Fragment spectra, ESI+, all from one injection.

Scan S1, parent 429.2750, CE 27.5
{68.050, 169} C4H6N+; {79.055, 152} C6H7+; {84.045, 502} C4H6NO+; {85.029, 122} C4H5O2+; {91.054, 203} C7H7+; {93.070, 156} C7H9+; {94.066, 85} C6H8N+; {101.071, 119} C4H9N2O+; {105.070, 244} C8H9+; {107.086, 152} C8H11+; {114.055, 104} C5H8NO2+; {117.070, 95} C9H9+; {119.086, 292} C9H11+; {130.050, 601} C5H8NO3+; {131.086, 221} C10H11+; {133.101, 156} C10H13+; {143.085, 110} C11H11+; {145.101, 176} C11H13+; {147.076, 149} C5H11N2O3+; {157.061, 110} C6H9N2O3+; {157.101, 141} C12H13+; {173.132, 202} C13H17+; {182.081, 138} C9H12NO3+; {183.117, 114} C14H15+; {209.132, 141} C16H17+; {265.195, 105} C20H25+ (loss of C5H12N2O4); {337.212, 486} C18H29N2O4+ (loss of C7H8); {429.275, 1000} precursor.
Identity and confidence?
C25H37N2O4+; most likely C25H36N2O4 as [M+H]+. No structure assigned. Confidence 0.85.

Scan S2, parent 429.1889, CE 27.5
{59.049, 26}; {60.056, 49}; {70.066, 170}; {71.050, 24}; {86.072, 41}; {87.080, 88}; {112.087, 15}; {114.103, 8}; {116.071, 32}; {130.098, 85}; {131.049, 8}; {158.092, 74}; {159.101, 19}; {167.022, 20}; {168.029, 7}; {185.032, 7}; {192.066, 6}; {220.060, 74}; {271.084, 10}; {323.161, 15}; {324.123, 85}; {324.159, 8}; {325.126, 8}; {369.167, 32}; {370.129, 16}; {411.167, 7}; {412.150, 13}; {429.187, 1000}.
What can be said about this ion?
By mass alone: 158.092 C6H12N3O2+, 130.098 C5H12N3O+, 116.071 C5H10NO2+, 112.087 C5H10N3+. No confident formula. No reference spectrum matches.

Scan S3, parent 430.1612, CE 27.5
{60.056, 144}; {72.056, 54}; {93.034, 31} C6H5O+; {95.050, 24} C6H7O+; {123.044, 25} C7H7O2+; {147.044, 28} C9H7O2+; {163.039, 32} C9H7O3+; {179.034, 44} C9H7O4+; {190.050, 65} C10H8NO3+; {191.034, 336} C10H7O4+; {197.045, 49} C9H9O5+; {207.029, 66} C10H7O5+; {209.045, 212} C10H9O5+; {218.045, 23} C11H8NO4+; {219.029, 127} C11H7O5+; {220.048, 84} C10H8N2O4+•; {233.056, 51} C11H9N2O4+ (loss of C10H15NO3); {236.056, 30} C11H10NO5+ (loss of C10H14N2O2); {237.039, 33} C11H9O6+ (loss of C10H15N3O); {239.056, 34} C11H11O6+ (loss of C10H13N3O); {251.055, 76} C12H11O6+ (loss of C9H13N3O); {261.051, 34} C12H9N2O5+ (loss of C9H15NO2); {266.066, 48} C12H12NO6+ (loss of C9H12N2O); {268.082, 44} C12H14NO6+ (loss of C9H10N2O); {293.077, 68} C13H13N2O6+ (loss of C8H11NO); {310.104, 59} C13H16N3O6+ (loss of C8H8O); {311.091, 29}; {430.161, 1000} precursor.
What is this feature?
Ion formula probably C21H24N3O7+. Confidence 0.80.

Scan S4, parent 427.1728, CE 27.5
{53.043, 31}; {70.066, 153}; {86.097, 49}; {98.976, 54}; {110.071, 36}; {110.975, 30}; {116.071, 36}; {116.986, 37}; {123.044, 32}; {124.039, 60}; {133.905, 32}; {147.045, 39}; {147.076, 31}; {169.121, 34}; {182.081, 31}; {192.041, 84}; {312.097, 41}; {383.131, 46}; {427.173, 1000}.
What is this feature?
By mass alone: 147.076 C5H11N2O3+, 124.039 C6H6NO2+, 123.044 C7H7O2+, 110.071 C5H8N3+, 86.097 C5H12N+, 70.066 C4H8N+. Tentative formulas, best first: C20H23N6O5+ 0.11. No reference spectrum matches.

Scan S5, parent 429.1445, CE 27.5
{60.056, 62}; {70.066, 171} C4H8N+; {86.072, 36}; {87.080, 88} C5H11O+; {116.071, 29}; {130.065, 202} C9H8N+; {130.098, 103}; {138.019, 79} C6H4NO3+; {152.034, 177} C7H6NO3+; {158.092, 86}; {166.013, 107} C7H4NO4+; {167.022, 83}; {180.029, 926} C8H6NO4+; {190.013, 31}; {193.075, 33}; {198.039, 46} C8H8NO5+; {208.024, 65} C9H6NO5+; {220.060, 58} C11H10NO4+; {225.055, 34}; {261.066, 42} C16H9N2O2+ (loss of C9H12O3); {270.076, 88} C15H12NO4+ (loss of C10H9NO); {284.091, 1000} C16H14NO4+ (loss of C9H7NO); {285.095, 62}; {289.060, 84}; {307.071, 44}; {324.123, 64} C19H18NO4+ (loss of C6H3NO); {411.133, 285}; {412.140, 41}.
Annotation?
Ion formula probably C25H21N2O5+. Confidence 0.83.

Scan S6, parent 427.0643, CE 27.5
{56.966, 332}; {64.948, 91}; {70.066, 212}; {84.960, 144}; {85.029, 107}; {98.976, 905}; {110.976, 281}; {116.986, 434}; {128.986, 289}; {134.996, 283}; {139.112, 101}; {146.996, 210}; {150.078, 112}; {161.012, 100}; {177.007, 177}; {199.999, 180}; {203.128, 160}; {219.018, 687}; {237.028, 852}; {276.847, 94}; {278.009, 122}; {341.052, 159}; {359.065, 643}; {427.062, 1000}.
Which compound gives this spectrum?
By mass alone: 150.078 C6H8N5+, 139.112 C9H15O+, 85.029 C4H5O2+. No confident formula. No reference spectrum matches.

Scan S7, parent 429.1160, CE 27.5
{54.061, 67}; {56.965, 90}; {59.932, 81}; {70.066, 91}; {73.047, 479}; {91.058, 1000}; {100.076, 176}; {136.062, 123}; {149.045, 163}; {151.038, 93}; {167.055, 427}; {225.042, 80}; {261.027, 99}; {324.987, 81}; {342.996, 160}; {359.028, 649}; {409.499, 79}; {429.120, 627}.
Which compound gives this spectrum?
Reads as siloxane background ion. Confidence 0.95.

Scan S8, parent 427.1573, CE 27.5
{150.077, 1000} C6H8N5+; {295.115, 193} C11H15N6O4+ (loss of C5H8O4).
Which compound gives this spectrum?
[M+H]+ of C16H22N6O8; best candidate, uncertain: CC(O)C(NC(=O)N(C)c1ncnc2c1ncn2C1OC(CO)C(O)C1O)C(=O)O. Confidence 0.51.
Chance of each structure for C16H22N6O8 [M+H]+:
- 51% CC(O)C(NC(=O)N(C)c1ncnc2c1ncn2C1OC(CO)C(O)C1O)C(=O)O
- 49% other

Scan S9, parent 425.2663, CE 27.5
{67.055, 7} C5H7+; {81.071, 6} C6H9+; {90.968, 6}; {91.055, 7} C7H7+; {93.070, 8} C7H9+; {95.050, 5} C6H7O+; {95.086, 7} C7H11+; {105.070, 5} C8H9+; {120.018, 9}; {121.101, 5} C9H13+; {124.039, 12}; {133.101, 6} C10H13+; {382.296, 5}; {391.242, 5}; {420.167, 7}; {425.266, 1000} precursor.
What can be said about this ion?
Ion formula probably C25H38NaO4+. Confidence 0.79.
Chance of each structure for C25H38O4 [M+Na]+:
- 29% Oxprenoate, CCCC1CC2=CC(=O)CCC2(C)C2CCC3(C)C(CCC3(O)CCC(=O)O)C12
- 5% 5beta-Cholanic acid 3,7-dione methyl ester, COC(=O)CCC(C)C1CCC2C3C(=O)CC4CC(=O)CCC4(C)C3CCC12C
- 4% COC(=O)CCC(C)C1CCC2C3CCC4CC(=O)CCC4(C)C3CC(=O)C12C
- 62% other

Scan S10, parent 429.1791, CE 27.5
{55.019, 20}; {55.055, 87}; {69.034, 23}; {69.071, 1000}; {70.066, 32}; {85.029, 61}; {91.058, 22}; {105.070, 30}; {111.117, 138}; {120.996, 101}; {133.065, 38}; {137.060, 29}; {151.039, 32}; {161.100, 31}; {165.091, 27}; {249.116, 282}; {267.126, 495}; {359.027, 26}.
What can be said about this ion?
Mass differences fit C6H10O5 to 267.126, C6H12O6 to 249.116. By mass alone: 111.117 C8H15+, 85.029 C4H5O2+. No confident formula. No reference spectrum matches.

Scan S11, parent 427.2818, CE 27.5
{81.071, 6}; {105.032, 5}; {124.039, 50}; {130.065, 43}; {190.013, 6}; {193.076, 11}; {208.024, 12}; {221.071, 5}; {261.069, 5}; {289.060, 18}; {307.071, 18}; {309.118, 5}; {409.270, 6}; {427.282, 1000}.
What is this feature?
By mass alone: 130.065 C9H8N+, 124.039 C6H6NO2+, 81.071 C6H9+. No confident formula. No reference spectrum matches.

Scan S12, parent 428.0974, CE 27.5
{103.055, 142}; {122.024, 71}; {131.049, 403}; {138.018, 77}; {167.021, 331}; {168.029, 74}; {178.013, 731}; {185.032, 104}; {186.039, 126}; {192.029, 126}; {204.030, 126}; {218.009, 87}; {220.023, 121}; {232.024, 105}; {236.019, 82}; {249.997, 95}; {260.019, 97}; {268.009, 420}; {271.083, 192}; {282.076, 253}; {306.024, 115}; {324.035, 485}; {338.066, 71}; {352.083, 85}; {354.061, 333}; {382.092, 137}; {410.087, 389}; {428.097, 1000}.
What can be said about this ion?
Mass differences fit H2O to 410.087, CH2O2 to 382.092. Tentative formulas, best first: C21H18NO9+ 0.78. Under C21H18NO9+: fragment formulas: 410.087 C21H16NO8+, 382.092 C20H16NO7+, 354.061 C18H12NO7+, 352.083 C19H14NO6+, 338.066 C18H12NO6+, 324.035 C13H10NO9+, 306.024 C13H8NO8+, 282.076 C16H12NO4+, 268.009 C10H6NO8+, 236.019 C10H6NO6+, 232.024 C11H6NO5+, 220.023 C10H6NO5+, 204.030 C10H6NO4+, 192.029 C9H6NO4+, 186.039 C7H8NO5+, 168.029 C7H6NO4+, 138.018 C6H4NO3+, 131.049 C9H7O+, 122.024 C6H4NO2+, 103.055 C8H7+. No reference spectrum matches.

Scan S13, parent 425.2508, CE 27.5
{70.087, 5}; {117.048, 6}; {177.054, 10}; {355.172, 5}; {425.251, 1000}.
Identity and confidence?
Ion formula probably C21H38NaO7+.

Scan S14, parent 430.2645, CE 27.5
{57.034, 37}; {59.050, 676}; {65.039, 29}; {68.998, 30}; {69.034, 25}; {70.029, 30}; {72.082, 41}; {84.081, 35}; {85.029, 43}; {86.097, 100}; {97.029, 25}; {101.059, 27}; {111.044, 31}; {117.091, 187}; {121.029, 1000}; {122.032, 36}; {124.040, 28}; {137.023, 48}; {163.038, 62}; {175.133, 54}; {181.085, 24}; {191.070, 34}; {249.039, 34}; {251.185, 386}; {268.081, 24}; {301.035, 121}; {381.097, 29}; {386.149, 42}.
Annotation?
By mass alone: 117.091 C6H13O2+, 86.097 C5H12N+. No confident formula. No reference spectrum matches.

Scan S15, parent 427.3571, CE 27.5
{55.055, 84} C4H7+; {57.071, 43} C4H9+; {67.055, 35}; {69.071, 256} C5H9+; {71.095, 21}; {81.071, 80} C6H9+; {83.086, 72} C6H11+; {95.086, 59} C7H11+; {97.102, 70} C7H13+; {107.087, 27}; {109.102, 54} C8H13+; {111.117, 37}; {121.102, 27}; {135.081, 20}; {137.096, 74} C9H13O+; {149.096, 87} C10H13O+; {163.112, 52} C11H15O+; {165.091, 1000} C10H13O2+; {166.093, 23}; {175.111, 22}; {177.091, 64} C11H13O2+; {191.106, 55} C12H15O2+; {203.107, 61} C13H15O2+; {205.122, 151} C13H17O2+; {219.138, 32}; {231.138, 24}; {345.276, 22}; {427.357, 164} precursor.
Best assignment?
C29H47O2+; most likely C29H46O2 as [M+H]+. No structure assigned. Confidence 0.85.
Chance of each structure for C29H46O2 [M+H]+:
- 49% CC(C)=CCCC(C)=CCCC(C)CCCC1(C)CCc2c(C)c(O)c(C)c(C)c2O1
- 51% other

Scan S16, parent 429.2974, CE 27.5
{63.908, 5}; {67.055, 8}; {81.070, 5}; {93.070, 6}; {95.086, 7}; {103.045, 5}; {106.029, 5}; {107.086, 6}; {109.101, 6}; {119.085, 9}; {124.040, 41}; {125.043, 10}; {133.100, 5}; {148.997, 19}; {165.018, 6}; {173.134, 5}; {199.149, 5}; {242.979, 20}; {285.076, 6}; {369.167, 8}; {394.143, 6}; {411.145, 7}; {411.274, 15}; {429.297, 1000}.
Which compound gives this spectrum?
By mass alone: 124.040 C6H6NO2+, 119.085 C9H11+, 109.101 C8H13+, 107.086 C8H11+, 95.086 C7H11+, 93.070 C7H9+, 81.070 C6H9+. No confident formula. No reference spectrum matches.

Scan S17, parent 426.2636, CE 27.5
{67.055, 24}; {69.034, 24}; {78.034, 33}; {79.055, 22}; {80.050, 34}; {81.071, 54} C6H9+; {83.050, 41} C5H7O+; {91.055, 22}; {93.070, 45} C7H9+; {95.086, 52} C7H11+; {96.045, 33}; {105.070, 37}; {106.029, 89} C6H4NO+; {107.086, 49} C8H11+; {109.101, 35}; {119.086, 45} C9H11+; {121.101, 31}; {124.039, 1000} C6H6NO2+; {133.101, 32}; {145.101, 31}; {159.117, 32}; {161.096, 20}; {183.138, 33}; {285.220, 34}; {303.232, 49} C20H31O2+ (loss of C6H5NO2); {426.264, 203} precursor.
What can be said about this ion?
C26H36NO4+; most likely C26H35NO4 as [M+H]+. No structure assigned. Confidence 0.79.

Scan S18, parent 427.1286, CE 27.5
{68.014, 18}; {91.055, 43} C7H7+; {103.055, 124} C8H7+; {118.065, 57} C8H8N+; {130.065, 37} C9H8N+; {131.049, 254} C9H7O+; {158.060, 20}; {178.013, 852}; {206.008, 207}; {224.019, 27}; {282.076, 131} C16H12NO4+ (loss of C9H7NO); {292.061, 21}; {295.072, 18}; {305.055, 38}; {310.071, 278} C17H12NO5+ (loss of C8H7N); {323.066, 92} C17H11N2O5+ (loss of C8H8); {427.129, 1000} precursor.
Annotation?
C25H19N2O5+; most likely C25H18N2O5 as [M+H]+. No structure assigned. Confidence 0.75.
Chance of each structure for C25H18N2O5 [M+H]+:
- 39% O=C(C=Cc1ccccc1)C1=C(O)C(=O)N(c2ccccc2)C1c1cccc([N+](=O)[O-])c1
- 8% O=C(C=Cc1ccccc1)C1=C(O)C(=O)N(c2ccccc2)C1c1ccccc1[N+](=O)[O-]
- 7% O=C(C=Cc1ccccc1)C1=C(O)C(=O)N(c2ccccc2)C1c1ccc([N+](=O)[O-])cc1
- 46% other

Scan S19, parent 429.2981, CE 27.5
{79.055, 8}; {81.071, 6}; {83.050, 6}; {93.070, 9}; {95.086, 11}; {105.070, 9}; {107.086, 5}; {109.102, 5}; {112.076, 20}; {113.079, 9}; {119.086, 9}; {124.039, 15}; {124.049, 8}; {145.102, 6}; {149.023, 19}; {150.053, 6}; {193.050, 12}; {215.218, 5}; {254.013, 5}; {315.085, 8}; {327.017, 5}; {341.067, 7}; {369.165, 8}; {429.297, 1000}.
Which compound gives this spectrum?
By mass alone: 145.102 C11H13+, 124.039 C6H6NO2+, 119.086 C9H11+, 112.076 C6H10NO+, 109.102 C8H13+, 107.086 C8H11+, 105.070 C8H9+, 95.086 C7H11+, 93.070 C7H9+, 81.071 C6H9+, 79.055 C6H7+. No confident formula. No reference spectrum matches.

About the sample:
Source given for the study: Scutellaria barbata
Acquired on: Q Exactive
Project: Reference metabolome of Scutellaria barbata, several tissues, redundant spectra removed
